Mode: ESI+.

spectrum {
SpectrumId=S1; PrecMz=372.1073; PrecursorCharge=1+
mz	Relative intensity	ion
42.0332	11.72	C2H4N+
56.0493	6.68	C3H6N+
70.0649	100.00	C4H8N+
74.0596	9.00	C3H8NO+
86.0963	13.20
112.0389	12.00	C5H6NO2+
132.1018	5.66
227.0693	4.35	C14H11O3+
255.0630	8.93
267.0634	3.98
}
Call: Ion formula probably C19H18NO7+. This scan alone may not settle the call. Estimated probability 0.79. Eluted at 3.6 min.

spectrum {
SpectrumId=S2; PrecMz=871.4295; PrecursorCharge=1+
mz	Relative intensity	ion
95.0499	6.00	C6H7O+
113.0595	7.92	C6H9O2+
131.0818	27.32	C5H11N2O2+
173.0904	63.96
191.1014	12.76
208.0934	6.01	C6H14N3O5+
267.1353	15.97	C14H15N6+
285.1450	100.00
303.1533	18.97	C11H21N5O5+•
569.2769	23.58
}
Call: Likely formula C39H62N6O16 ([M+H]+, ion C39H63N6O16+). Estimated probability 0.78. Eluted at 3.7 min.
Chance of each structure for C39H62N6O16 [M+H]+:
  CC(=O)NC(CCCN(O)C(=O)C=C(C)CCOC(=O)C(CCCN(O)C(=O)C=C(C)CCOC(=O)C(CCCN(O)C(=O)C=C(C)CCO)NC(C)=O)NC(C)=O)C(=O)O (in silico) (0.18)
  other (0.82)

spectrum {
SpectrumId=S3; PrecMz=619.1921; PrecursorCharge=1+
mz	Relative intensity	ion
44.0486	18.59	C2H6N+
128.0691	14.81
232.1005	13.65
234.1124	42.75	C13H16NO3+
340.0800	19.87
368.0762	26.27	C19H14NO7+
369.0841	100.00	C19H15NO7+•
396.1076	38.75	C21H18NO7+
498.1553	13.99	C29H24NO7+
526.1514	83.79
}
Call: Likely formula C32H30N2O11 ([M+H]+, ion C32H31N2O11+). This scan alone may not settle the call. Estimated probability 0.71. Eluted at 3.7 min.

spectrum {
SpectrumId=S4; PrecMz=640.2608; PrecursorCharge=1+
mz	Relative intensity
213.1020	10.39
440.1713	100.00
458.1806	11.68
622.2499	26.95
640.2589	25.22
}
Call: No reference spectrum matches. Formula: undetermined. Neutral losses: H2O to 622.2499. Eluted at 3.7 min.

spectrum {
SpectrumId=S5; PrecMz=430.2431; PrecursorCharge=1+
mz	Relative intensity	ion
44.0488	17.37	C2H6N+
81.0699	62.01	C6H9+
84.0805	55.86	C5H10N+ tetrahydropyridinium (piperidine type)
95.0843	14.15
99.0441	70.21	C5H7O2+
102.0907	50.10	C5H12NO+
115.0384	88.67	C5H7O3+
123.1167	59.18	C9H15+
159.0655	100.00	C7H11O4+
216.1230	49.05	C10H18NO4+
}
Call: [M+H]+ of C21H35NO8, probably COC(=O)CCC(=O)OCCN1C(C)(C)CC(OC(=O)CCC(=O)OC)CC1(C)C. Estimated probability 0.74. Eluted at 3.7 min.
Chance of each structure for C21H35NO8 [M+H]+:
  COC(=O)CCC(=O)OCCN1C(C)(C)CC(OC(=O)CCC(=O)OC)CC1(C)C (0.74)
  other (0.26)

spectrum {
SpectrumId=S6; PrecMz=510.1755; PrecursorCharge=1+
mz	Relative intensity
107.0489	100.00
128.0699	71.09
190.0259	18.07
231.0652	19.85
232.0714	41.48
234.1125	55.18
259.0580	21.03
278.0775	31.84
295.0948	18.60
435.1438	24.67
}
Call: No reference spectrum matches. Formula: undetermined. Neutral losses: C2H5NO2 to 435.1438. By mass alone: 107.0489 C7H7O+. Eluted at 3.7 min.

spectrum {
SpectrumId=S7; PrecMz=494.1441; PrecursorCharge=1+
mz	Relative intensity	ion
91.0534	22.36	C7H7+
107.0490	100.00	C7H7O+
136.0750	58.69	C8H10NO+
147.0444	46.97	C9H7O2+
229.0482	38.21
255.1010	25.39	C16H15O3+
331.1306	19.69
359.1265	44.58	C23H19O4+
387.1206	52.34
405.1341	20.79	C24H21O6+ (C2H3NO3 lost)
}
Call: Ion formula probably C26H24NO9+. Estimated probability 0.53. Eluted at 3.7 min.

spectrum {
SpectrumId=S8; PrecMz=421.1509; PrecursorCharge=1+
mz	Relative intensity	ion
147.0547	21.94	C8H7N2O+
167.0615	7.55
168.0811	7.92	C12H10N+
169.0761	100.00	C11H9N2+
171.0911	6.25	C11H11N2+
183.0916	66.94	C12H11N2+
185.1071	26.34	C12H13N2+
211.0859	26.90	C13H11N2O+
229.0966	55.91	C13H13N2O2+
286.0969	5.60	C18H12N3O+
}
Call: [M+H]+ of C22H20N4O5, probably Fumigatoside F, CC1NC2N(C1=O)c1ccccc1C2(O)CC(C(=O)O)n1cnc2ccccc2c1=O. Estimated probability 0.75. Eluted at 3.8 min.
Chance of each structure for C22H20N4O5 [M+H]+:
  Fumigatoside F, CC1NC2N(C1=O)c1ccccc1C2(O)CC(C(=O)O)n1cnc2ccccc2c1=O (0.75)
  other (0.25)

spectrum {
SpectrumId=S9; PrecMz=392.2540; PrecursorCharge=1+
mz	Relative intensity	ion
86.0964	12.01	C5H12N+
120.0806	12.79	C8H10N+
199.1803	5.05	C11H23N2O+
227.1760	5.89	C12H23N2O2+
233.1641	71.48	C14H21N2O+
261.1598	100.00	C15H21N2O2+
279.1708	15.21	C15H23N2O3+
392.2539	15.42	C21H34N3O4+ precursor
}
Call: [M+H]+ of C21H33N3O4; a weak lead is Phe-Ile-Leu, CCC(C)C(NC(=O)C(N)Cc1ccccc1)C(=O)NC(CC(C)C)C(=O)O or something close to it. Class: Polypeptides. Estimated probability 0.53. Eluted at 3.8 min.

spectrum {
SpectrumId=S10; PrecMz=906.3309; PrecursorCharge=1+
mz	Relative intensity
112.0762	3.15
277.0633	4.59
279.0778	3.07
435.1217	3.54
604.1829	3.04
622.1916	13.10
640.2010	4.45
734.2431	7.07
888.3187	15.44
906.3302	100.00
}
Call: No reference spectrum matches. Formula: undetermined. Neutral losses: H2O to 888.3187. Eluted at 3.8 min.

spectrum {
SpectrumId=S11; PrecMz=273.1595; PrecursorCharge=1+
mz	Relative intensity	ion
131.0596	90.62	C8H7N2+
132.0680	18.10	C8H8N2+•
157.0755	16.04	C10H9N2+
160.0627	100.00	C9H8N2O+•
173.0709	33.06	C10H9N2O+
175.0864	16.20	C10H11N2O+ (C6H10O lost)
188.0582	64.26	C10H8N2O2+•
201.0645	16.08
202.0738	21.14	C11H10N2O2+•
203.0816	40.62	C11H11N2O2+ (C5H10 lost)
}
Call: Ion formula probably C16H21N2O2+. Estimated probability 0.68. Eluted at 3.8 min.

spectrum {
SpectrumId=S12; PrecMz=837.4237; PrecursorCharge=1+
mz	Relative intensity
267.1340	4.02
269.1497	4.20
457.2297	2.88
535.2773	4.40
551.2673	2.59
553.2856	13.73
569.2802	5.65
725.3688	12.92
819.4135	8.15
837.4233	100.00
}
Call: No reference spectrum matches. Formula: undetermined. Neutral losses: H2O to 819.4135. Eluted at 3.9 min.

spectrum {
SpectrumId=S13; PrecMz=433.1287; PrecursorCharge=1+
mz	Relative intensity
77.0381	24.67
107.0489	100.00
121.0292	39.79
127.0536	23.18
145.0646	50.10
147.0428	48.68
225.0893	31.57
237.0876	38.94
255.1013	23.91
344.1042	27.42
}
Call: Ion formula probably C25H21O7+. This scan alone may not settle the call. Eluted at 4.0 min.

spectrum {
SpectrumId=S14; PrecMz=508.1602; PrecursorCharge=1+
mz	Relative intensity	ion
107.0494	100.00	C7H7O+
128.0706	39.77	C6H10NO2+
229.0497	60.99	C13H9O4+
234.1128	37.57	C13H16NO3+
283.0956	37.21	C17H15O4+
311.0913	53.32	C18H15O5+
359.1273	43.38	C23H19O4+
387.1223	58.69	C24H19O5+
405.1342	74.07	C24H21O6+
433.1264	75.00
}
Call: Ion formula probably C27H26NO9+. Estimated probability 0.54. Eluted at 4.1 min.

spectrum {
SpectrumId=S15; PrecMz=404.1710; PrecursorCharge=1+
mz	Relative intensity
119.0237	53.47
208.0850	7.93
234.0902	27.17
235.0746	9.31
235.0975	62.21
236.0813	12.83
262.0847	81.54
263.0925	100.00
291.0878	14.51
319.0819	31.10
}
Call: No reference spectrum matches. Formula: undetermined. Eluted at 4.1 min.

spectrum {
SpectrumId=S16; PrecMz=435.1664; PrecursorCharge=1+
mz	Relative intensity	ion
147.0555	5.78	C8H7N2O+
183.0906	4.00	C12H11N2+
186.2211	19.20
187.2242	6.00
205.0628	3.08
213.1011	4.85	C13H13N2O+
227.1156	5.43
243.1139	32.64
271.1071	100.00	C15H15N2O3+
}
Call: [M+H]+ of C23H22N4O5, probably Tryptoquivaline Q, CC1(C)NC2N(C1=O)c1ccccc1C2(O)CC(C(=O)O)n1cnc2ccccc2c1=O. Class: Diazanaphthalenes. Estimated probability 0.76. Eluted at 4.2 min.
Chance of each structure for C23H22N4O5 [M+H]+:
  Tryptoquivaline Q, CC1(C)NC2N(C1=O)c1ccccc1C2(O)CC(C(=O)O)n1cnc2ccccc2c1=O (0.76)
  other (0.24)

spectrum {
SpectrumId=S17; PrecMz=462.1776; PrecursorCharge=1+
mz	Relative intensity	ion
144.0805	4.41	C10H10N+
171.0917	100.00	C11H11N2+
185.1074	13.88	C12H13N2+
199.0862	23.08	C12H11N2O+
213.1011	3.94
228.0766	7.89	C12H10N3O2+
}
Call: Ion formula probably C24H24N5O5+. Class: Diazanaphthalenes. Estimated probability 0.89. Eluted at 4.3 min.

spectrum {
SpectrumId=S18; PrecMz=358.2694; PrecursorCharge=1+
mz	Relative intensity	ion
86.0966	100.00	C5H12N+
132.1021	49.54	C6H14NO2+
157.1330	43.99	C8H17N2O+
174.1483	45.02	C9H20NO2+
185.1273	13.85	C9H17N2O2+
203.1409	6.32
245.1858	4.77	C12H25N2O3+
276.1321	3.24
322.0925	3.94
330.0394	3.92
}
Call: Likely formula C18H35N3O4 ([M+H]+, ion C18H36N3O4+). Estimated probability 0.88. Eluted at 4.3 min.

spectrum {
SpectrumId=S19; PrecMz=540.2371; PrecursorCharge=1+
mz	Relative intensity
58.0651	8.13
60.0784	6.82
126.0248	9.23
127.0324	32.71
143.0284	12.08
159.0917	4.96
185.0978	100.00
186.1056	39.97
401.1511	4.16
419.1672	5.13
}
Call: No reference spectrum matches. Formula candidates: C25H38N3O8S+ 0.09. By mass alone: 58.0651 C3H8N+. Eluted at 4.3 min.

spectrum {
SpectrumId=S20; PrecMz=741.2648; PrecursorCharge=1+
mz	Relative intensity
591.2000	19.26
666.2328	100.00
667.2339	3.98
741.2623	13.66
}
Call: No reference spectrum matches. Formula candidates: C40H41N2O12+ 0.20. Neutral losses: C2H5NO2 to 666.2328. Eluted at 4.4 min.

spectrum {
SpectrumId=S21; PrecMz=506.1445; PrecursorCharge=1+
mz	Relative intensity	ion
107.0489	2.76	C7H7O+
150.0911	19.20	C9H12NO+
176.0709	1.47	C10H10NO2+
232.1010	1.20
279.1309	1.02
356.1122	14.77	C19H18NO6+
431.1117	4.28	C25H19O7+ (C2H5NO2 lost)
488.1905	2.48
489.1836	1.33
506.1435	100.00	C27H24NO9+ precursor
}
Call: Ion formula probably C27H24NO9+. Estimated probability 0.61. Eluted at 4.4 min.

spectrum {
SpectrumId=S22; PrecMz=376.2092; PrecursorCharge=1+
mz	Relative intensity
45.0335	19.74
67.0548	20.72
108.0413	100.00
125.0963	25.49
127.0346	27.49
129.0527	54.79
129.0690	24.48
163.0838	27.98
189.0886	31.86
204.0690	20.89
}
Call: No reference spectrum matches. Formula: undetermined. By mass alone: 125.0963 C8H13O+, 45.0335 C2H5O+. Eluted at 4.5 min.

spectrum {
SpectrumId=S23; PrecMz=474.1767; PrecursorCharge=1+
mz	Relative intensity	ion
69.0335	36.94	C4H5O+
183.0910	100.00	C12H11N2+
197.1075	32.98	C13H13N2+
212.0811	34.06	C12H10N3O+
238.0606	71.44	C13H8N3O2+
240.0759	42.48	C13H10N3O2+
278.0928	25.46	C16H12N3O2+
341.1035	49.98	C20H13N4O2+
353.1021	30.27	C21H13N4O2+
397.1269	42.77
}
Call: Likely formula C25H23N5O5 ([M+H]+, ion C25H24N5O5+). Estimated probability 0.74. Eluted at 4.6 min.
Chance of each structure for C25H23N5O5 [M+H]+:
  Fumiquinazoline L, CC1(O)NC(=O)C(CC2(O)c3ccccc3N3C(=O)C4(CC4)NC32)n2c1nc1ccccc1c2=O (0.39)
  CN1C(CO)C(=O)N2c3ccccc3C3(CC4C(=O)NC(C)(O3)c3nc5ccccc5c(=O)n34)C21 (in silico) (0.03)
  other (0.58)

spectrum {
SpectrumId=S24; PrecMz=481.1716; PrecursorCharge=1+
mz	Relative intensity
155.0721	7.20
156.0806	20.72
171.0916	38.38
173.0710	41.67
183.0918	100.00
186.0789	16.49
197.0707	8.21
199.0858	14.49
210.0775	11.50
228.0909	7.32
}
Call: Probably not a sample metabolite as such: calcium adduct ion, CaC14H36N3O10Cl+. Estimated probability 0.55. Eluted at 4.6 min.

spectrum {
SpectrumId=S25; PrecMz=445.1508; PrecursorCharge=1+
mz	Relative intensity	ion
199.0861	9.23	C12H11N2O+
229.0604	13.50	C12H9N2O3+
229.0981	2.43
257.0929	15.69
259.0696	1.48
355.1551	2.29	C22H19N4O+ (C2H2O4 lost)
383.1474	11.02
399.1407	1.51
427.1393	12.49	C24H19N4O4+ (H2O lost)
445.1503	100.00	C24H21N4O5+ precursor
}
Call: Ion formula C24H21N4O5+; adduct and structure open. Estimated probability 0.98. Eluted at 4.7 min.

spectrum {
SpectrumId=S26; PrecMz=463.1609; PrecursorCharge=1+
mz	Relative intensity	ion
199.0866	11.07	C12H11N2O+
229.0612	17.14	C12H9N2O3+
257.0914	13.29	C14H13N2O3+
383.1518	8.97
427.1392	9.86	C24H19N4O4+ (2 H2O lost)
445.1513	100.00	C24H21N4O5+ (H2O lost)
}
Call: Likely formula C24H22N4O6 ([M+H]+, ion C24H23N4O6+). Estimated probability 0.72. Eluted at 4.8 min.

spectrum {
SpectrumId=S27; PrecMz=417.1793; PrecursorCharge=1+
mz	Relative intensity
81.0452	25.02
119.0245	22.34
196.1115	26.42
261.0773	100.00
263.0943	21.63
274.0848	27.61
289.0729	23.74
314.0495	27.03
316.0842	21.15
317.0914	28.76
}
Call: Likely metal adduct ion. Estimated probability 0.67. Eluted at 4.8 min.

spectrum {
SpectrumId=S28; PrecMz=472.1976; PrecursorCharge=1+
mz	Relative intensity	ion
185.1069	9.83	C12H13N2+
213.1022	100.00	C13H13N2O+
228.0762	13.65	C12H10N3O2+
260.1013	4.95
454.1867	5.86	C26H24N5O3+ (H2O lost)
472.1974	14.12	C26H26N5O4+ precursor
}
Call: Likely formula C26H25N5O4 ([M+H]+, ion C26H26N5O4+). Class: Diazanaphthalenes. Estimated probability 0.81. Eluted at 4.9 min.
Chance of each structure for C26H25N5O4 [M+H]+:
  COC1(C)N=C(O)C(Cc2c3n(c4ccccc24)C(=O)C(C)(C)N3)n2c1nc1ccccc1c2=O (in silico) (0.12)
  other (0.88)

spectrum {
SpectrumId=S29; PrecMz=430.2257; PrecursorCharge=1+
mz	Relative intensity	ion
55.0170	34.01	C3H3O+
55.0534	54.44	C4H7+
67.0537	65.38	C5H7+
69.0689	40.09	C5H9+
81.0699	100.00	C6H9+
93.0698	36.43	C7H9+
95.0847	73.14	C7H11+
109.1008	46.04	C8H13+
119.0845	28.17	C9H11+
121.1010	22.39	C9H13+
}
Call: Likely formula C21H35NO6S ([M+H]+, ion C21H36NO6S+). Estimated probability 0.85. Eluted at 4.9 min.

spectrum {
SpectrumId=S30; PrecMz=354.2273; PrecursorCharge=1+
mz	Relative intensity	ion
44.0486	14.12	C2H6N+
55.0546	6.46	C4H7+
62.0592	39.21	C2H8NO+
69.0691	21.89	C5H9+
79.0538	5.40	C6H7+
109.0644	8.48	C7H9O+
137.0595	9.63	C8H9O2+
147.0445	6.74	C9H7O2+
163.0386	72.85	C9H7O3+
165.0544	100.00	C9H9O3+
}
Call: Likely formula C19H31NO5 ([M+H]+, ion C19H32NO5+). Estimated probability 0.82. Eluted at 4.9 min.

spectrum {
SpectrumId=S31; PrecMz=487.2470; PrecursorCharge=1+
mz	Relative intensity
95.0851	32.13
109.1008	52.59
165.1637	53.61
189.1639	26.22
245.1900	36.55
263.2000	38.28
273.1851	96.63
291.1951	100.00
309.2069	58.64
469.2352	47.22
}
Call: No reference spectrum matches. Formula: undetermined. By mass alone: 165.1637 C12H21+, 109.1008 C8H13+, 95.0851 C7H11+. Eluted at 4.9 min.

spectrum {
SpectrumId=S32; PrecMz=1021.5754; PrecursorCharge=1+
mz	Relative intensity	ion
120.0805	12.34	C8H10N+
171.1487	6.22	C9H19N2O+
199.1439	21.39	C10H19N2O2+
219.1493	10.30	C13H19N2O+
247.1441	19.70	C14H19N2O2+
265.1552	17.11	C14H21N2O3+
301.1908	5.89	C18H25N2O2+
313.1546	100.00	C18H21N2O3+
346.2130	22.69	C19H28N3O3+
511.2903	54.74
}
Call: Likely formula C28H38N4O5 ([2M+H]+, ion C56H77N8O10+). This ion alone may not settle the call. Estimated probability 0.89. Eluted at 5.0 min.

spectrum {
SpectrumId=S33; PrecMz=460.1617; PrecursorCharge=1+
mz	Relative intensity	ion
201.1021	11.80	C12H13N2O+
213.1025	100.00	C13H13N2O+
230.0566	49.34	C11H8N3O3+
242.0558	39.48	C12H8N3O3+
442.1507	57.37	C24H20N5O4+ (H2O lost)
460.1605	11.57	C24H22N5O5+ precursor
}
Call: Likely formula C24H21N5O5 ([M+H]+, ion C24H22N5O5+). Estimated probability 0.72. Eluted at 5.0 min.

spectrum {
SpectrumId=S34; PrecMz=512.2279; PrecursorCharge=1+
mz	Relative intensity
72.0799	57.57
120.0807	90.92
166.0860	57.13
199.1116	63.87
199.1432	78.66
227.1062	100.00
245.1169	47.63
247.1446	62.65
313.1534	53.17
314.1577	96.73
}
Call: Ion formula C28H34NO8+; adduct and structure open. This scan alone may not settle the call. Eluted at 5.1 min.

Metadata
Species: Penicillium atrosanguineum
Mass spectrometer: 6545 Q-TOF LC/MS
Preparation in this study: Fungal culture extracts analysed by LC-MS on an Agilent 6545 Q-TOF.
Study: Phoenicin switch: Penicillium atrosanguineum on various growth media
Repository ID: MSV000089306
